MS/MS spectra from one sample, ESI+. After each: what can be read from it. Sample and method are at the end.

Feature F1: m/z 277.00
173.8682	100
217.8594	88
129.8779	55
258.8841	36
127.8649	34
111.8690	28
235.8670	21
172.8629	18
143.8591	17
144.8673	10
Likely inorganic or metal-containing ion. Confidence 0.80. It comes off at 1180 s.

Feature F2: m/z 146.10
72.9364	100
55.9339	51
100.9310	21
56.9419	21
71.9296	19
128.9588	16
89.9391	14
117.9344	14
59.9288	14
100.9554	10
Likely inorganic or metal-containing ion. Confidence 0.80. It comes off at 1189 s.

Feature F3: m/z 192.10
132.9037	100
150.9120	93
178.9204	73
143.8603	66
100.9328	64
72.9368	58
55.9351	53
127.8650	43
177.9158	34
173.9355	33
Likely inorganic or metal-containing ion. A better scan would help confirm this. Confidence 0.78. It comes off at 1184 s.

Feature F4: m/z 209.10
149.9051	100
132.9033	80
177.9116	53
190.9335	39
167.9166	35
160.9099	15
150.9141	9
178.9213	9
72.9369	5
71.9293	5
Likely inorganic or metal-containing ion. Confidence 0.80. It comes off at 1197 s.

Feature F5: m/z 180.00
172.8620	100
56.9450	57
Likely inorganic or metal-containing ion. A better scan would help confirm this. Confidence 0.78. It comes off at 1176 s.

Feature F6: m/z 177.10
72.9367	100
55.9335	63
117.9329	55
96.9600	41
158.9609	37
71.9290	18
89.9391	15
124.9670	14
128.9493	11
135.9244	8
Likely inorganic or metal-containing ion. Confidence 0.80. It comes off at 1194 s.

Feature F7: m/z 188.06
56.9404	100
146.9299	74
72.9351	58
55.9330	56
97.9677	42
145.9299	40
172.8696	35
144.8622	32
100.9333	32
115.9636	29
Likely inorganic or metal-containing ion. A better scan would help confirm this. Confidence 0.78. It comes off at 1184 s.

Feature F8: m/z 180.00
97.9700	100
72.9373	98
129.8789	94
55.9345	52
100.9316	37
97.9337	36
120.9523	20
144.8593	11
Likely inorganic or metal-containing ion. A better scan would help confirm this. Confidence 0.78. It comes off at 1192 s.

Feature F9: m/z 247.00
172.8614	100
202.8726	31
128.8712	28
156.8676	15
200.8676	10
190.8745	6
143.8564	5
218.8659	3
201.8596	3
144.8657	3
Likely inorganic or metal-containing ion. Confidence 0.80. It comes off at 1178 s.

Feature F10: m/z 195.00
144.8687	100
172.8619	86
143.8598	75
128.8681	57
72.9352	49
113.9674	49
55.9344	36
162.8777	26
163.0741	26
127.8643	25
Likely inorganic or metal-containing ion. Confidence 0.80. It comes off at 1188 s.

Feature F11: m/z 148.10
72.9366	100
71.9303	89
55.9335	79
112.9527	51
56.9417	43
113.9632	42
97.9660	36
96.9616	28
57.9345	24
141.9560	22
Likely inorganic or metal-containing ion. Confidence 0.80. It comes off at 1182 s.

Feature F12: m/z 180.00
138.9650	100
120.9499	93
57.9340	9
Likely inorganic or metal-containing ion. A better scan would help confirm this. Confidence 0.78. It comes off at 1202 s.

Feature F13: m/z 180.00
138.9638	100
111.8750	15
Likely inorganic or metal-containing ion. A better scan would help confirm this. Confidence 0.78. It comes off at 1180 s.

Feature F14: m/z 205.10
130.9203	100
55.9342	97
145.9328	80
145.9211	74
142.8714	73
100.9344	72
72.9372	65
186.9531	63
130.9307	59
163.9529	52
Likely inorganic or metal-containing ion. A better scan would help confirm this. Confidence 0.78. It comes off at 1194 s.

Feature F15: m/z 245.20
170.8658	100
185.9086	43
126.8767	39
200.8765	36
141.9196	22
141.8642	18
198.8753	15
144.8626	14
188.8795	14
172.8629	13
Likely inorganic or metal-containing ion. Confidence 0.80. It comes off at 1176 s.

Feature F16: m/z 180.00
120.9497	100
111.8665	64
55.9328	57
Likely inorganic or metal-containing ion. A better scan would help confirm this. Confidence 0.78. It comes off at 1173 s.

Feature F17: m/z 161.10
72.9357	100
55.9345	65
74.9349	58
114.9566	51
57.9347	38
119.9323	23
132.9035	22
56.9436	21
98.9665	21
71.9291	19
Likely inorganic or metal-containing ion. Confidence 0.80. It comes off at 1177 s.

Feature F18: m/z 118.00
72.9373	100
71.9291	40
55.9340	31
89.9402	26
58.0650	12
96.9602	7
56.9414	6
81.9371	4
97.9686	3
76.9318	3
Likely inorganic or metal-containing ion. Confidence 0.80. It comes off at 1199 s.

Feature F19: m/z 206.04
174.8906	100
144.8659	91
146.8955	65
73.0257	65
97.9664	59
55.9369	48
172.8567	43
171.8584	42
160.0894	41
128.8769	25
Likely inorganic or metal-containing ion. A better scan would help confirm this. Confidence 0.78. It comes off at 1186 s.

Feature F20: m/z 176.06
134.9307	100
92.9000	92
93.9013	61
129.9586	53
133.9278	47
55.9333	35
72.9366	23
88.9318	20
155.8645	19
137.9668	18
Likely inorganic or metal-containing ion. Confidence 0.80. It comes off at 1174 s.

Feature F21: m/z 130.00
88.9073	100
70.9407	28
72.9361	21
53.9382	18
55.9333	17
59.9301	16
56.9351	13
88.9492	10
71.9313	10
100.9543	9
Likely inorganic or metal-containing ion. Confidence 0.80. It comes off at 1178 s.

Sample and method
Instrument: ABI Sciex 5600 TripleTOF
Run type: standard
Sample: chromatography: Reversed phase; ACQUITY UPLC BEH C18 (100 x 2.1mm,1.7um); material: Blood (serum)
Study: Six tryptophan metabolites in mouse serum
